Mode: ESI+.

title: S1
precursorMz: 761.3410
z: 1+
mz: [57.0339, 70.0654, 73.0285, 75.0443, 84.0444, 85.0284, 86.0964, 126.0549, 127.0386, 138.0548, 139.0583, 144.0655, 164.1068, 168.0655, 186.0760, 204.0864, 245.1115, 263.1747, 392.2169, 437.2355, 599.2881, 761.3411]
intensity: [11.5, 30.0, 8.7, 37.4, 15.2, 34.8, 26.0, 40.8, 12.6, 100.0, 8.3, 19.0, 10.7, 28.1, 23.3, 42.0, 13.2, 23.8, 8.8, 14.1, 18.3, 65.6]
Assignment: Precursor loses C6H10O5 to 599.2881, C12H20O10 to 437.2355. Low-mass fragments fit 168.0655 C8H10NO3+, 144.0655 C6H10NO3+, 138.0548 C7H8NO2+, 126.0549 C6H8NO2+, 86.0964 C5H12N+, 85.0284 C4H5O2+, 84.0444 C4H6NO+, 75.0443 C3H7O2+, 73.0285 C3H5O2+, 70.0654 C4H8N+, 57.0339 C3H5O+. Elutes at 2.3 min.

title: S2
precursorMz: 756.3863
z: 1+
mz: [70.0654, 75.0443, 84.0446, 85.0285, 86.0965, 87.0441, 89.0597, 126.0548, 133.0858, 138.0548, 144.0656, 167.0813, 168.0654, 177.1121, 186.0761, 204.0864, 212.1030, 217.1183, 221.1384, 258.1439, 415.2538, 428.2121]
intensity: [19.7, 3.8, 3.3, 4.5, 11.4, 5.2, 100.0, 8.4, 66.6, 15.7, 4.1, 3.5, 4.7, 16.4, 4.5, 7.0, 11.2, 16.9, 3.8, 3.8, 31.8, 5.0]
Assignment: Low-mass fragments fit 138.0548 C7H8NO2+, 126.0548 C6H8NO2+, 89.0597 C4H9O2+, 87.0441 C4H7O2+, 86.0965 C5H12N+, 70.0654 C4H8N+. Elutes at 2.3 min.

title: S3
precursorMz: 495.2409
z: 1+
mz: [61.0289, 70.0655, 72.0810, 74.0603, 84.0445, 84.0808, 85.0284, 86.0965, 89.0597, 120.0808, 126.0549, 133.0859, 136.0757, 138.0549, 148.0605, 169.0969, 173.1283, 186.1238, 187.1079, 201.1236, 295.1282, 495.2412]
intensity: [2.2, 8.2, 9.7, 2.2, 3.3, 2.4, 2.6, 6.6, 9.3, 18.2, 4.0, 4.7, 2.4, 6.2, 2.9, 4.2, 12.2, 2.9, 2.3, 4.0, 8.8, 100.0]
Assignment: Low-mass fragments fit 173.1283 C8H17N2O2+, 148.0605 C5H10NO4+, 138.0549 C7H8NO2+, 136.0757 C8H10NO+, 126.0549 C6H8NO2+, 120.0808 C8H10N+, 89.0597 C4H9O2+, 86.0965 C5H12N+, 85.0284 C4H5O2+, 84.0808 C5H10N+, 84.0445 C4H6NO+, 74.0603 C3H8NO+, 72.0810 C4H10N+, 70.0655 C4H8N+, 61.0289 C2H5O2+. Elutes at 2.3 min.

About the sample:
Sample origin: Homo sapiens
Instrument: Q Exactive
Study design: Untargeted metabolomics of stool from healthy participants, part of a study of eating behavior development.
Method: C18 RP-UHPLC, Q Exactive, positive mode
Material: stool
Extract: ethanol-water (9:1)
Clinical group: healthy
Project: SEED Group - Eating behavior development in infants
Keywords: Metabolomics
Accession: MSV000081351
